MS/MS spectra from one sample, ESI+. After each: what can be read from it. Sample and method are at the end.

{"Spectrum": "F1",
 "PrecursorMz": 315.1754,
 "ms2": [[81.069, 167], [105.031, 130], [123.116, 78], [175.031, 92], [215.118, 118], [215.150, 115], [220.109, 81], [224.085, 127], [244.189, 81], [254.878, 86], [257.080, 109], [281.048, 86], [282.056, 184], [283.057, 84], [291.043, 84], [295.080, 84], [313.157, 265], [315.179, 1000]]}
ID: Formula: undetermined. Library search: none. tR 202 s.

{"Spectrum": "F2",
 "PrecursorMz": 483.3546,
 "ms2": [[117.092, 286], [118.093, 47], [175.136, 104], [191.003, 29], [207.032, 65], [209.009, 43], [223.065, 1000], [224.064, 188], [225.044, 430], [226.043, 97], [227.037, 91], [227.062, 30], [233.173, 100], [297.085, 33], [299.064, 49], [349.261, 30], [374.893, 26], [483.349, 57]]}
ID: Likely siloxane background ion. Confidence 0.95. tR 287 s.

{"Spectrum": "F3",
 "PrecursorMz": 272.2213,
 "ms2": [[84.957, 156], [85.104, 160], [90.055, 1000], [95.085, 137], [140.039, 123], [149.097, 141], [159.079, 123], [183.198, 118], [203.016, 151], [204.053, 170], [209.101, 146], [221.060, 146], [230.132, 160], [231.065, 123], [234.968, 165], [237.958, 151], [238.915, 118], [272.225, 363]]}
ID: Likely formula C15H29NO3 ([M+H]+, ion C15H30NO3+). Some main peaks are unassigned, so the spectrum may be mixed. tR 418 s.

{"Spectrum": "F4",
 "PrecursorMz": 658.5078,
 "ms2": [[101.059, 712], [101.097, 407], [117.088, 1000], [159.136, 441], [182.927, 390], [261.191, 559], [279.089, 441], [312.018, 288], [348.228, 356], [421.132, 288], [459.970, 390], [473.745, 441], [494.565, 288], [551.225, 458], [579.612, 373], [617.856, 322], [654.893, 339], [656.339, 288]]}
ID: Ion formula probably C33H72NO11+. This spectrum alone may not be enough to confirm it. Some main peaks are unassigned, so the spectrum may be mixed. tR 489 s.

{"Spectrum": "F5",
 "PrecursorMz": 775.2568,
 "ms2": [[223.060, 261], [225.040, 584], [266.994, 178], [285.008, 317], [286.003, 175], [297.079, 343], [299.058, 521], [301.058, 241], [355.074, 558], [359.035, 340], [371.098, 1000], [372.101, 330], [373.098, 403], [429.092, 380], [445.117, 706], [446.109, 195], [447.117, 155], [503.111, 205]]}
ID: Ion formula probably C36H43N2O17+. Confidence 0.57. tR 741 s.
Peak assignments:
  223.060 = C11H11O5+
  225.040 = C10H9O6+
  266.994 = C2H7N2O13+
  285.008 = C7H9O12+
  286.003 = C6H8NO12+
  297.079 = C10H17O10+
  371.098 = C16H19O10+
  429.092 = C20H17N2O9+
  445.117 = C15H25O15+
  447.117 = C24H19N2O7+
  503.111 = C19H23N2O14+

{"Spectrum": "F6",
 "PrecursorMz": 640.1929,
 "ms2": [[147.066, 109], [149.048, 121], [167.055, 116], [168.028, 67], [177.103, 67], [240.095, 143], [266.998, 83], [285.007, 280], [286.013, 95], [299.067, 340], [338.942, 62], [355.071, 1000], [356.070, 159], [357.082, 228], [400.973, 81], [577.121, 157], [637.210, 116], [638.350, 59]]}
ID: Likely siloxane background ion. A better scan would help confirm this. Confidence 0.93. tR 759 s.

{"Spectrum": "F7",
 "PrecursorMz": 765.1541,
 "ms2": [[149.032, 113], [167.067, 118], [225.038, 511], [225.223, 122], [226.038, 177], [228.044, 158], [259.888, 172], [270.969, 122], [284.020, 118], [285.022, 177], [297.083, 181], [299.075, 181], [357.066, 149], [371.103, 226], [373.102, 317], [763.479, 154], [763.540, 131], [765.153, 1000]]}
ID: Formula: undetermined. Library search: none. tR 836 s.

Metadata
Species: Citrus sinensis
Mass spectrometer: maXis 4G
Extract: ethanol
Strain: Valencia orange
Material: leaf
Data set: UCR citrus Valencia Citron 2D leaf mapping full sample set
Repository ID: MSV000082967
